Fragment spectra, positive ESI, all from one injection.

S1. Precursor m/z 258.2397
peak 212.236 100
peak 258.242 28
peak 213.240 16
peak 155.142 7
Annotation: Best ion formula, uncertain: C15H32NO2+. Eluted at 9.9 min.
Peak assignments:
  m/z 258.242 precursor
  m/z 212.236 C14H30N+ loss of CH2O2
  m/z 155.142 C10H19O+

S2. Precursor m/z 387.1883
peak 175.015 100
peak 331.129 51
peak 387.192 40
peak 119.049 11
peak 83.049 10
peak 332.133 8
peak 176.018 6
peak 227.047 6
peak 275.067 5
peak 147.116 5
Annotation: Best ion formula, uncertain: C19H32O6P+. Eluted at 9.9 min.
Peak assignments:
  m/z 387.192 precursor
  m/z 331.129 C15H24O6P+ loss of C4H8
  m/z 275.067 C11H16O6P+
  m/z 227.047 C10H12O4P+
  m/z 175.015 C6H8O4P+
  m/z 147.116 C11H15+
  m/z 119.049 C8H7O+
  m/z 83.049 C5H7O+
Possible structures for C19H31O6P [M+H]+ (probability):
  CC(C)(C)c1ccc(OP2(=O)OCC(CO)(CO)CO2)c(C(C)(C)C)c1 (in silico): 0.18
  other: 0.82

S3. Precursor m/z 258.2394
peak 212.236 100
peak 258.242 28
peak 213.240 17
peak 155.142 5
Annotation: Best ion formula, uncertain: C15H32NO2+. Eluted at 9.9 min.
Peak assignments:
  m/z 258.242 precursor
  m/z 212.236 C14H30N+ loss of CH2O2
  m/z 155.142 C10H19O+

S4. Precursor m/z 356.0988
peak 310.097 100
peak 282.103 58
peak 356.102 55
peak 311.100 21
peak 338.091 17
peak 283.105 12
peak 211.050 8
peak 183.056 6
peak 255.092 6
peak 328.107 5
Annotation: [M+H]+ of C21H13N3O3; a weak lead is Pityriacitrin B, O=C(O)c1cc2c([nH]c3ccccc32)c(C(=O)c2c[nH]c3ccccc23)n1 or something close to it. Eluted at 10.2 min.
Peak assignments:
  m/z 356.102 precursor
  m/z 338.091 C21H12N3O2+ loss of H2O
  m/z 328.107 C20H14N3O2+ loss of CO
  m/z 310.097 C20H12N3O+ loss of CH2O2
  m/z 282.103 C19H12N3+ loss of C2H2O3
  m/z 255.092 C18H11N2+
  m/z 211.050 C12H7N2O2+
  m/z 183.056 C11H7N2O+
Possible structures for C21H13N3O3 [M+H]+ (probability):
  Pityriacitrin B, O=C(O)c1cc2c([nH]c3ccccc32)c(C(=O)c2c[nH]c3ccccc23)n1: 0.35
  O=C(O)c1cc2c([nH]c3ccccc32)c(=O)c(-c2c[nH]c3ccccc23)n1: 0.10
  other: 0.55

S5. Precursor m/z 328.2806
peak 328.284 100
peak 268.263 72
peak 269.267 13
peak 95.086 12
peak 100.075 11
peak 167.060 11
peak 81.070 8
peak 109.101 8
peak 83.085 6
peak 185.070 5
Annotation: Best ion formula, uncertain: C19H38NO3+. Eluted at 10.3 min.
Peak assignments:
  m/z 328.284 precursor
  m/z 268.263 C17H34NO+ loss of C2H4O2
  m/z 109.101 C8H13+
  m/z 100.075 C5H10NO+
  m/z 95.086 C7H11+
  m/z 83.085 C6H11+
  m/z 81.070 C6H9+

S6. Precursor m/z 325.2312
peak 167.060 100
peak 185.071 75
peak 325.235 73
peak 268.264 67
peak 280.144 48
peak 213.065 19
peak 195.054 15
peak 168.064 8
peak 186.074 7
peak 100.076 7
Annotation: Formula: undetermined. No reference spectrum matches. Eluted at 10.3 min.

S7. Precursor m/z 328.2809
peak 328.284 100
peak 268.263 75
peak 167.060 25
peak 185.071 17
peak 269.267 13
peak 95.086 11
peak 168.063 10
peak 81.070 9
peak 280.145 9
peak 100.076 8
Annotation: Best ion formula, uncertain: C19H38NO3+. Eluted at 10.4 min.
Peak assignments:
  m/z 328.284 precursor
  m/z 268.263 C17H34NO+ loss of C2H4O2
  m/z 100.076 C5H10NO+
  m/z 95.086 C7H11+
  m/z 81.070 C6H9+

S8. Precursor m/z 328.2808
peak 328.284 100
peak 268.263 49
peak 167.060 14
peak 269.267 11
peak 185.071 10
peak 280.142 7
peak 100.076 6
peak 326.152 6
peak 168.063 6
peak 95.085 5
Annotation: Best ion formula, uncertain: C19H38NO3+. Eluted at 10.4 min.
Peak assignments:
  m/z 328.284 precursor
  m/z 268.263 C17H34NO+ loss of C2H4O2
  m/z 100.076 C5H10NO+
  m/z 95.085 C7H11+

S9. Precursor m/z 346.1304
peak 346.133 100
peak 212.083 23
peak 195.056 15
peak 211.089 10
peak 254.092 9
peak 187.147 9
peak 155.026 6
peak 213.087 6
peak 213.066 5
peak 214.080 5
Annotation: Likely calcium adduct ion: CaC14H27N2O3Cl+. Eluted at 10.4 min.

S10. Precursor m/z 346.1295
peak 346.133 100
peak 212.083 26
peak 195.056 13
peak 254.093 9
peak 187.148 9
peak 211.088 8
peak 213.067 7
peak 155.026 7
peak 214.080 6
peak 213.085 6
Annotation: Likely calcium adduct ion: CaC14H27N2O3Cl+. Eluted at 10.4 min.

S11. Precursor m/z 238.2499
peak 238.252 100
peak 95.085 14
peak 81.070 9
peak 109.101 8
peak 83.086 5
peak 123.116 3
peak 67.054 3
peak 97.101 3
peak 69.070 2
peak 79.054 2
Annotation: Likely formula C16H31N ([M+H]+, ion C16H32N+). Eluted at 10.4 min.
Peak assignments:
  m/z 238.252 precursor
  m/z 123.116 C9H15+
  m/z 109.101 C8H13+
  m/z 97.101 C7H13+
  m/z 95.085 C7H11+
  m/z 83.086 C6H11+
  m/z 81.070 C6H9+
  m/z 79.054 C6H7+
  m/z 69.070 C5H9+
  m/z 67.054 C5H7+

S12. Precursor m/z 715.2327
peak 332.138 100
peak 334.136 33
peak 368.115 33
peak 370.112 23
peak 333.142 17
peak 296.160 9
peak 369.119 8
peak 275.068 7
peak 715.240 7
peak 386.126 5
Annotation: Formula: undetermined. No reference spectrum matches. Eluted at 10.5 min.

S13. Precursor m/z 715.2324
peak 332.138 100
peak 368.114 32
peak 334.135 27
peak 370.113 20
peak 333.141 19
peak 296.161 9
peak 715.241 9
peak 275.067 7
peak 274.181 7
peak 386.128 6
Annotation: Formula: undetermined. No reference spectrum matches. Eluted at 10.5 min.

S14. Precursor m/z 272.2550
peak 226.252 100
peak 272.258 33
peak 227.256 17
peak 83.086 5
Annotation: [M+H]+ of C16H33NO2; a weak lead is 2-aminohexadecanoic acid, CCCCCCCCCCCCCCC(N)C(=O)O or something close to it. Likely class: Carboxylic acids and derivatives. Eluted at 10.5 min.
Peak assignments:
  m/z 272.258 precursor
  m/z 226.252 C15H32N+ loss of CH2O2
  m/z 83.086 C6H11+
Possible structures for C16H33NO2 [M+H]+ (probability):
  2-aminohexadecanoic acid, CCCCCCCCCCCCCCC(N)C(=O)O: 0.53
  other: 0.47

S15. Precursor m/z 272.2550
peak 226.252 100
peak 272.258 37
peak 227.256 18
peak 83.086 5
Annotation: [M+H]+ of C16H33NO2; a weak lead is 2-aminohexadecanoic acid, CCCCCCCCCCCCCCC(N)C(=O)O or something close to it. Likely class: Carboxylic acids and derivatives. Eluted at 10.5 min.
Peak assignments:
  m/z 272.258 precursor
  m/z 226.252 C15H32N+ loss of CH2O2
  m/z 83.086 C6H11+
Possible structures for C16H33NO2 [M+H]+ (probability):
  2-aminohexadecanoic acid, CCCCCCCCCCCCCCC(N)C(=O)O: 0.53
  other: 0.47

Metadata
Organism: Burkholderia
Acquired on: impact
Time: 48 h
Medium: LB
Extract: ethyl acetate
Data set: Burkholderia trimethoprim LB
